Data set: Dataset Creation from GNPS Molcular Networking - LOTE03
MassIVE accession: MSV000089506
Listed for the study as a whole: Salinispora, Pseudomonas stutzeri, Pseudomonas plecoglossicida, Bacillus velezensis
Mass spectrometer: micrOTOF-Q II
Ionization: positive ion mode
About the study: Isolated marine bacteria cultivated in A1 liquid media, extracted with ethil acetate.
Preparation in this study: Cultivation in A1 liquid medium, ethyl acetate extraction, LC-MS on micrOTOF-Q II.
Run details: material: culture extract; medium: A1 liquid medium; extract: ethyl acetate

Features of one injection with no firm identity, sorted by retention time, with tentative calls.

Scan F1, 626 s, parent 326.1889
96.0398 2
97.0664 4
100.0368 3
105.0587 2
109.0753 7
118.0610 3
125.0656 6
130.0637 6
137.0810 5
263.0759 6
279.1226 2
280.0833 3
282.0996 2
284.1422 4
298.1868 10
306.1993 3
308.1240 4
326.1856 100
Losses from the precursor: C3H6 to 284.1422.

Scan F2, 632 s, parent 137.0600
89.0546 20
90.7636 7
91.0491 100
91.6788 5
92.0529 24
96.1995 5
Ion formula probably C8H9O2+. Much of the strong signal is not assigned to this ion.

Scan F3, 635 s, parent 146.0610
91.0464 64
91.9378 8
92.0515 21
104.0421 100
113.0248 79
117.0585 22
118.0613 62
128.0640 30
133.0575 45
Ion formula probably C9H8NO+. Much of the strong signal is not assigned to this ion.

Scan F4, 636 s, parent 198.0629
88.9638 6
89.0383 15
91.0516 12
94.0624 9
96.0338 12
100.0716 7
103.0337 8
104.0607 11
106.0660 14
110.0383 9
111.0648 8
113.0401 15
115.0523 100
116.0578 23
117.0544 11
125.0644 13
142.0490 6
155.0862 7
Fragments with one fitting formula: 117.0544 C5H9O3+.

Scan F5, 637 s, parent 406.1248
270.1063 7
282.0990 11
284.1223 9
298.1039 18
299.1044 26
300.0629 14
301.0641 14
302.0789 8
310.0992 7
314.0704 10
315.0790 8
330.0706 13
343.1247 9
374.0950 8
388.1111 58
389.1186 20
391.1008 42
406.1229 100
Losses from the precursor: H2O to 388.1111, CH4O to 374.0950. Ranked ion formulas (unconfirmed): C22H20N3O3S+, score 0.26.

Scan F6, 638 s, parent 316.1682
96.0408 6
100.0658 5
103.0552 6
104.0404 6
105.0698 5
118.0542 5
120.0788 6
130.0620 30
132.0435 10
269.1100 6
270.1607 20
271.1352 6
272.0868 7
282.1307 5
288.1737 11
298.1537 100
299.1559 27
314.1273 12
Ion formula probably C17H22N3O3+.
Peak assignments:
  103.0552 C8H7+
  105.0698 C8H9+
  130.0620 C4H8N3O2+
  132.0435 C8H6NO+
  270.1607 C16H20N3O+ (CH2O2 lost)
  288.1737 C16H22N3O2+ (CO lost)
  298.1537 C17H20N3O2+ (H2O lost)

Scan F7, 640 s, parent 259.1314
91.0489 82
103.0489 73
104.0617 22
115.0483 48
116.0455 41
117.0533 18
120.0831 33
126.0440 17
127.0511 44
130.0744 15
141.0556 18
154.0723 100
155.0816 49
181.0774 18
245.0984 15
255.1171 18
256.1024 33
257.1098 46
Fragments with one fitting formula: 117.0533 C5H9O3+.

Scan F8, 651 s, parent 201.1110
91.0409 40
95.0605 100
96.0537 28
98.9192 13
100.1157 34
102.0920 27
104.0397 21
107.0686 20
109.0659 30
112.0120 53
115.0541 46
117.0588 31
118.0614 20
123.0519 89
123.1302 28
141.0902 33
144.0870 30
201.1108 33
Losses from the precursor: C2H4O2 to 141.0902. Fragments with one fitting formula: 107.0686 C4H11O3+.

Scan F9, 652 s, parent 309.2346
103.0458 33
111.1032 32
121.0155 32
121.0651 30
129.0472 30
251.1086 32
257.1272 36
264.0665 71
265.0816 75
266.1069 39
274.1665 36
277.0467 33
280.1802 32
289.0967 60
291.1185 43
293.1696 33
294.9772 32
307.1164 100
Unknown.

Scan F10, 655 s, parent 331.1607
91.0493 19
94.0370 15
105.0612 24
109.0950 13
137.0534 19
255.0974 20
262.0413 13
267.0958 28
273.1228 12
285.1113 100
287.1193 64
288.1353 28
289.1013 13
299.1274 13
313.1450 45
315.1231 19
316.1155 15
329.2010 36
No annotation.

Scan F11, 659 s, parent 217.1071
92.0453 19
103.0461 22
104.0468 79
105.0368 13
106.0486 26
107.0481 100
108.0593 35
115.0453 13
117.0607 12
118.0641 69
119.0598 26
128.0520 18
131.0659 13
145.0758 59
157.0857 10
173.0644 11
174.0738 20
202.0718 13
Losses from the precursor: C2H4O2 to 157.0857. Ranked ion formulas (unconfirmed): C10H17O5+, score 0.13.

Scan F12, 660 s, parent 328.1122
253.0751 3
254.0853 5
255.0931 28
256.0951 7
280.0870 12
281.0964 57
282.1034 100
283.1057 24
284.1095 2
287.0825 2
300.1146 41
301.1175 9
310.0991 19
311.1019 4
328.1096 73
Tentatively Bisindolylmaleimide, O=C1N=C(O)C(c2c[nH]c3ccccc23)=C1c1c[nH]c2ccccc12 (C20H13N3O2, [M+H]+).
Peak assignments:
  255.0931 C18H11N2+ (C2H3NO2 lost)
  280.0870 C19H10N3+ (CH4O2 lost)
  282.1034 C19H12N3+ (CH2O2 lost)
  300.1146 C19H14N3O+ (CO lost)
  310.0991 C20H12N3O+ (H2O lost)
  328.1096 precursor
Structure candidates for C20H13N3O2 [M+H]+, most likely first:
  Bisindolylmaleimide, O=C1N=C(O)C(c2c[nH]c3ccccc23)=C1c1c[nH]c2ccccc12 59%
  other 41%

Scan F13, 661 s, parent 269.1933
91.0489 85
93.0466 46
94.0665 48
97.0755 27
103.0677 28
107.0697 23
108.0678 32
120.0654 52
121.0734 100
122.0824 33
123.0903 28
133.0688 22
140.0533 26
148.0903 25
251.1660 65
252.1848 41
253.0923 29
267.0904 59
Fragments with one fitting formula: 107.0697 C4H11O3+.

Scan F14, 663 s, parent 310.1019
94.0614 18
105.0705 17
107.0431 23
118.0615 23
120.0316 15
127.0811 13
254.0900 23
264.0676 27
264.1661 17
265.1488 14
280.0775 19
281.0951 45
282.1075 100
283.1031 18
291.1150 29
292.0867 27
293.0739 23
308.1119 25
Losses from the precursor: NH3 to 293.0739, CO to 282.1075.

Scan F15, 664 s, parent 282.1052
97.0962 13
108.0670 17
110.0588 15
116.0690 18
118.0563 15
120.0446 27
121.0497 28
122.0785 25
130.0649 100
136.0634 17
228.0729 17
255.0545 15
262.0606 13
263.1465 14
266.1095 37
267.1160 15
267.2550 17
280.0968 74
Losses from the precursor: 3 H2O to 228.0729. Fragments with one fitting formula: 116.0690 C5H10NO2+.
